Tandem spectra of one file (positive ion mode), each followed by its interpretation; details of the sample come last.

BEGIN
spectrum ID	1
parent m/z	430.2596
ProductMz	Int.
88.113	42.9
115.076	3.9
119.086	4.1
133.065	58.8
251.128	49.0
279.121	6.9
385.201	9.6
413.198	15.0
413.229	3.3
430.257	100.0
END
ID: Mass differences fit C2H7N to 385.201. Low-mass fragments fit 119.086 C9H11+, 88.113 C5H14N+. Ranked ion formulas (unconfirmed): C25H36NO5+ 0.41. Eluted at 58 s.

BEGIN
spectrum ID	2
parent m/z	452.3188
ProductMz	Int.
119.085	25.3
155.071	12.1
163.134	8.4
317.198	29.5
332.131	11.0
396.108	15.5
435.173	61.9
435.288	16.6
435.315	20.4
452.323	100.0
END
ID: Low-mass fragments fit 163.134 C8H19O3+, 155.071 C8H11O3+, 119.085 C9H11+. Eluted at 56 s.

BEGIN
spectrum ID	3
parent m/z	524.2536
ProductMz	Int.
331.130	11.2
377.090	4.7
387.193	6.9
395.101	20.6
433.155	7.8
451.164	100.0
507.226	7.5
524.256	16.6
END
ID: Not annotated. Eluted at 54 s.

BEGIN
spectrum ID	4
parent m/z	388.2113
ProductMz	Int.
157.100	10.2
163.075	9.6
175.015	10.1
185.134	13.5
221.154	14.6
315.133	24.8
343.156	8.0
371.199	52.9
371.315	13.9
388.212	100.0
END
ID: Mass differences fit C2H7N to 343.156, C8H13NO5 to 185.134. Eluted at 55 s.

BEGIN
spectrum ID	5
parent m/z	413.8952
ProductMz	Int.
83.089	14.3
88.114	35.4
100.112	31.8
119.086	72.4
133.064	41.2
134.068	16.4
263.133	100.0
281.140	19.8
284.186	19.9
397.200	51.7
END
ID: Likely inorganic or metal-containing ion. This scan alone may not settle the call. (p = 0.70). Eluted at 40 s.

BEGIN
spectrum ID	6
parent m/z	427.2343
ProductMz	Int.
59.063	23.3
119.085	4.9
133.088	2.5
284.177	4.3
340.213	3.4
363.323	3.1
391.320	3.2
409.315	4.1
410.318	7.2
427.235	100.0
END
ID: Low-mass fragments fit 119.085 C9H11+. Eluted at 50 s.

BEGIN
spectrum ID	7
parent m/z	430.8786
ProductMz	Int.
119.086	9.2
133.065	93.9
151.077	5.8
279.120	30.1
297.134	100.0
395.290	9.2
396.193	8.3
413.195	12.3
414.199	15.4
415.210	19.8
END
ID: Low-mass fragments fit 151.077 C9H11O2+, 119.086 C9H11+. Eluted at 38 s.

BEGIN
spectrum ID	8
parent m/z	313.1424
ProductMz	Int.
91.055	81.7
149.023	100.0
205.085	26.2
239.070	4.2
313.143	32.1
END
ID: [M+H]+ of C19H20O4; probably Benzyl butyl phthalate, CCCCOC(=O)c1ccccc1C(=O)OCc1ccccc1 or a near isomer. (p = 0.81). Eluted at 60 s.
Chance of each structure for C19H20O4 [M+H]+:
  Benzyl butyl phthalate, CCCCOC(=O)c1ccccc1C(=O)OCc1ccccc1 45%
  something else 55%
Peak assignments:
  91.055 C7H7+
  149.023 C8H5O3+
  205.085 C12H13O3+
  239.070 C15H11O3+
  313.143 C19H21O4+ (precursor)

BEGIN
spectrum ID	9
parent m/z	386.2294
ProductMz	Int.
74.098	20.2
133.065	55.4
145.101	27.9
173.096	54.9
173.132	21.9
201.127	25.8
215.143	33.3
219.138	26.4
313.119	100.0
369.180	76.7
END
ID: Low-mass fragments fit 145.101 C11H13+. Eluted at 58 s.

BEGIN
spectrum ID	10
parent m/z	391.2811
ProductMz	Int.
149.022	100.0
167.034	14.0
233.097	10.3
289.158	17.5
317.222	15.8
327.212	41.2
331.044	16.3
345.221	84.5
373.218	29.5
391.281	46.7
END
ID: Tentative composition C22H40NaO4+. Eluted at 61 s.

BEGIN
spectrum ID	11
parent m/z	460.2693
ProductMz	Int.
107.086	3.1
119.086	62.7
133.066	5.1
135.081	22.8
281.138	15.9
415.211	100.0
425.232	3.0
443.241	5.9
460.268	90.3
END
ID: Tentative composition C26H38NO6+. (p = 0.59). Eluted at 53 s.
Peak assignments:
  119.086 C9H11+
  133.066 C9H9O+
  135.081 C9H11O+
  281.138 C15H21O5+
  415.211 C24H31O6+
  443.241 C26H35O6+
  460.268 C26H38NO6+ (precursor)

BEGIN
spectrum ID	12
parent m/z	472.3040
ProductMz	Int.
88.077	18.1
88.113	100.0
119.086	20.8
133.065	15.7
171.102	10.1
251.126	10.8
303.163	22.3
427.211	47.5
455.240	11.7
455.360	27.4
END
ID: Low-mass fragments fit 171.102 C9H15O3+, 119.086 C9H11+, 88.113 C5H14N+. Eluted at 59 s.

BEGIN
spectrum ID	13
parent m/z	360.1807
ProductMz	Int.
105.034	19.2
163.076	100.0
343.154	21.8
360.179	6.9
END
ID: Tentatively Di(propylene glycol) dibenzoate, CC(COCC(C)OC(=O)c1ccccc1)OC(=O)c1ccccc1 or a related isomer (C20H22O5, [M+NH4]+). (p = 0.58). Eluted at 52 s.
Chance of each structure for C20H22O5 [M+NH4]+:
  Di(propylene glycol) dibenzoate, CC(COCC(C)OC(=O)c1ccccc1)OC(=O)c1ccccc1 40%
  3-(3-benzoyloxypropoxy)propyl benzoate, O=C(OCCCOCCCOC(=O)c1ccccc1)c1ccccc1 8%
  2-(2-benzoyloxypropoxy)propyl benzoate, CC(COC(=O)c1ccccc1)OCC(C)OC(=O)c1ccccc1 4%
  2-(1-benzoyloxypropan-2-yloxy)propyl benzoate, CC(COC(=O)c1ccccc1)OC(C)COC(=O)c1ccccc1 3%
  something else 45%
Peak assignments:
  105.034 C7H5O+
  163.076 C10H11O2+
  343.154 C20H23O5+
  360.179 C20H26NO5+ (precursor)

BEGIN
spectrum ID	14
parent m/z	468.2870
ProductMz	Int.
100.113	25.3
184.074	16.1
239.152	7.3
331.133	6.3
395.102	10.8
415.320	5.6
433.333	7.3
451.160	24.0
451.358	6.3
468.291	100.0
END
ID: Not annotated. Eluted at 51 s.

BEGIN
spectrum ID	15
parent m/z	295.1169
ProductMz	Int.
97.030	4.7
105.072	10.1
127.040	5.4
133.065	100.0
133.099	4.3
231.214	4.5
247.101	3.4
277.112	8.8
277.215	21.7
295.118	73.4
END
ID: Ion formula C15H19O6+; adduct and structure open. This scan alone may not settle the call. (p = 0.90). Eluted at 40 s.
Peak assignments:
  127.040 C6H7O3+
  133.065 C9H9O+
  295.118 C15H19O6+ (precursor)

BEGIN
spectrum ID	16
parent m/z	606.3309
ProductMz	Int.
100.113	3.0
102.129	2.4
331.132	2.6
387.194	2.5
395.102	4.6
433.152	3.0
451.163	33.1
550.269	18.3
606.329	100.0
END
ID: Mass differences fit C4H8 to 550.269. Low-mass fragments fit 100.113 C6H14N+. Ranked ion formulas (unconfirmed): C29H52NO10S+ 0.12. Eluted at 54 s.

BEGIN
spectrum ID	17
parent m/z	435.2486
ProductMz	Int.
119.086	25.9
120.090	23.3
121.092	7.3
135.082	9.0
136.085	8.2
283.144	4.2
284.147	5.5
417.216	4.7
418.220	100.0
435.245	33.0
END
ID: Low-mass fragments fit 135.082 C9H11O+, 119.086 C9H11+. Eluted at 35 s.

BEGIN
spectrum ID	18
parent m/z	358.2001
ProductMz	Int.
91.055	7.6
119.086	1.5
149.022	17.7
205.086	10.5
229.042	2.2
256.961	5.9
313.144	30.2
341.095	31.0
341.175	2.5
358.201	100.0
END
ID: Mass differences fit C2H7N to 313.144. Low-mass fragments fit 91.055 C7H7+. Possible markers: 91.055 (benzyl or tropylium). Eluted at 61 s.

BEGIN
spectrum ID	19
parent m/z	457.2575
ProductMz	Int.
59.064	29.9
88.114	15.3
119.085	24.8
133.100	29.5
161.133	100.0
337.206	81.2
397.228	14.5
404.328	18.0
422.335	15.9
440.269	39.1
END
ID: Tentative composition C27H37O6+. Another ion of the same compound would help confirm this. Eluted at 61 s.

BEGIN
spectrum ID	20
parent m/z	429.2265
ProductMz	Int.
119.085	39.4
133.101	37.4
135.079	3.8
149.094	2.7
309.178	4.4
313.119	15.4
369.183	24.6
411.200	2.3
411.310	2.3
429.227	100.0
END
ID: Low-mass fragments fit 133.101 C10H13+, 119.085 C9H11+. Eluted at 45 s.

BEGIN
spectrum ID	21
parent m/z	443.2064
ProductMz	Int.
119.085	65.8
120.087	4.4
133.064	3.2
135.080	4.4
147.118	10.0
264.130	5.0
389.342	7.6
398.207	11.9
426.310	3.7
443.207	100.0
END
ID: Tentative composition C25H31O7+. Another ion of the same compound would help confirm this. (p = 0.56). Eluted at 46 s.
Peak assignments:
  119.085 C9H11+
  133.064 C9H9O+
  135.080 C9H11O+
  147.118 C11H15+
  398.207 C24H30O5+•
  443.207 C25H31O7+ (precursor)

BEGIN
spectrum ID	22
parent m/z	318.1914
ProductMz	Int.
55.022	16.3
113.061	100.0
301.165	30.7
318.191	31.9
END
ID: Mass differences fit NH3 to 301.165. Ranked ion formulas (unconfirmed): C15H28NO6+ 0.87. If C15H28NO6+: assigned ions: 301.165 C15H25O6+, 113.061 C6H9O2+. Eluted at 34 s.

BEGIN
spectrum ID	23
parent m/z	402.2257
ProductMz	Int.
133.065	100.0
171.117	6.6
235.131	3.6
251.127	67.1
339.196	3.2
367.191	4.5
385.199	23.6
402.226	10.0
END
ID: Tentative composition C23H32NO5+. (p = 0.67). Eluted at 52 s.
Peak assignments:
  133.065 C9H9O+
  171.117 C13H15+
  251.127 C14H19O4+
  367.191 C23H27O4+
  385.199 C23H29O5+
  402.226 C23H32NO5+ (precursor)

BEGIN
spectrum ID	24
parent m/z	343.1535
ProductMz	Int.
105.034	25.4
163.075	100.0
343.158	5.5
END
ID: [M+H]+ of C20H22O5; best candidate, uncertain: Di(propylene glycol) dibenzoate, CC(COCC(C)OC(=O)c1ccccc1)OC(=O)c1ccccc1. (p = 0.69). Eluted at 55 s.
Chance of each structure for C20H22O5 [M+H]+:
  Di(propylene glycol) dibenzoate, CC(COCC(C)OC(=O)c1ccccc1)OC(=O)c1ccccc1 69%
  2-(2-benzoyloxypropoxy)propyl benzoate, CC(COC(=O)c1ccccc1)OCC(C)OC(=O)c1ccccc1 9%
  3-(3-benzoyloxypropoxy)propyl benzoate, O=C(OCCCOCCCOC(=O)c1ccccc1)c1ccccc1 8%
  2-(1-benzoyloxypropan-2-yloxy)propyl benzoate, CC(COC(=O)c1ccccc1)OC(C)COC(=O)c1ccccc1 8%
  something else 6%
Peak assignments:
  105.034 C7H5O+
  163.075 C10H11O2+
  343.158 C20H23O5+ (precursor)

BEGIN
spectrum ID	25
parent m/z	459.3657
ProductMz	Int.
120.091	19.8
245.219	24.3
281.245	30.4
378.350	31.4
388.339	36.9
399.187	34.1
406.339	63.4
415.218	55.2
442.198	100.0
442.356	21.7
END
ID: Unassigned. Eluted at 48 s.

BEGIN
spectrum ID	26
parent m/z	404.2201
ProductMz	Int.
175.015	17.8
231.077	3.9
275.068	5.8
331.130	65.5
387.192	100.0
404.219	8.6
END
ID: Likely metal adduct ion. (p = 0.57). Eluted at 45 s.

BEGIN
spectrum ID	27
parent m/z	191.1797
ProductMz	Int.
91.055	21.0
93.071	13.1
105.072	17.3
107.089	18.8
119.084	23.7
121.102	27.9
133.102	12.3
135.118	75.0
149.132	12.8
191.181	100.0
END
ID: Ion formula C14H23+; adduct and structure open. This scan alone may not settle the call. Eluted at 50 s.

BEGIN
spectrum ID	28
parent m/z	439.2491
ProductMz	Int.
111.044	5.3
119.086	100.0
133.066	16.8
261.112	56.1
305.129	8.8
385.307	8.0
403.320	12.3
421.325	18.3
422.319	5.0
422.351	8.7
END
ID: Low-mass fragments fit 119.086 C9H11+, 111.044 C6H7O2+. Eluted at 53 s.

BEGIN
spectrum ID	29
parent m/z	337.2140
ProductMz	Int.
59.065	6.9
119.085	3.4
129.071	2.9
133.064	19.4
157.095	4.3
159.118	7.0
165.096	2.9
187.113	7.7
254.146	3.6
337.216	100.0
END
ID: Low-mass fragments fit 159.118 C12H15+. Eluted at 61 s.

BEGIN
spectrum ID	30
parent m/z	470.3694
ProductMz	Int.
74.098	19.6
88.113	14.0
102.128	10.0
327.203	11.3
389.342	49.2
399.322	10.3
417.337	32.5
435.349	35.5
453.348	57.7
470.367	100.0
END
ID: Tentative composition C23H52NO8+. This scan alone may not settle the call. Eluted at 58 s.

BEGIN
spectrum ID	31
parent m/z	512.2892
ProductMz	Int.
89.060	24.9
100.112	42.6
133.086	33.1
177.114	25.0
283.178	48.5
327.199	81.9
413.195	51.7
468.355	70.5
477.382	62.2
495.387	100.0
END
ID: Low-mass fragments fit 100.112 C6H14N+, 89.060 C4H9O2+. Possible markers: 89.060 (polyethylene glycol unit). Eluted at 59 s.

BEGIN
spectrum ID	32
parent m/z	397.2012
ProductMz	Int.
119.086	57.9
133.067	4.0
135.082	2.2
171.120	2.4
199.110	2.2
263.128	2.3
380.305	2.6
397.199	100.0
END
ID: Ion formula C24H29O5+; adduct and structure open. This scan alone may not settle the call. (p = 0.96). Eluted at 37 s.
Peak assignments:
  119.086 C9H11+
  397.199 C24H29O5+ (precursor)

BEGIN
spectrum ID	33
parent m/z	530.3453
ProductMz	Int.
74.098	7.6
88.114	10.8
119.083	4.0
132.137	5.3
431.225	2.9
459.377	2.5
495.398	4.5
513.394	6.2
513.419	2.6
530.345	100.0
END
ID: Low-mass fragments fit 132.137 C7H18NO+. Eluted at 62 s.

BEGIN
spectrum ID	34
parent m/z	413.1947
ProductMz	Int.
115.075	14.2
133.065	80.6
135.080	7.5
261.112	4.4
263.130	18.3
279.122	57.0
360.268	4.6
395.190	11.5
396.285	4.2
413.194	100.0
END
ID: Likely formula C24H28O6 ([M+H]+, ion C24H29O6+). (p = 0.87). Eluted at 47 s.
Peak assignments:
  115.075 C6H11O2+
  133.065 C9H9O+
  135.080 C9H11O+
  261.112 C15H17O4+
  263.130 C15H19O4+
  279.122 C15H19O5+
  413.194 C24H29O6+ (precursor)

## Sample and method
Organism: Homo sapiens
Sample: clinical group: healthy control; material: plasma; treatment: rest; method: reversed-phase LC-MS, positive mode, QTOF
Title: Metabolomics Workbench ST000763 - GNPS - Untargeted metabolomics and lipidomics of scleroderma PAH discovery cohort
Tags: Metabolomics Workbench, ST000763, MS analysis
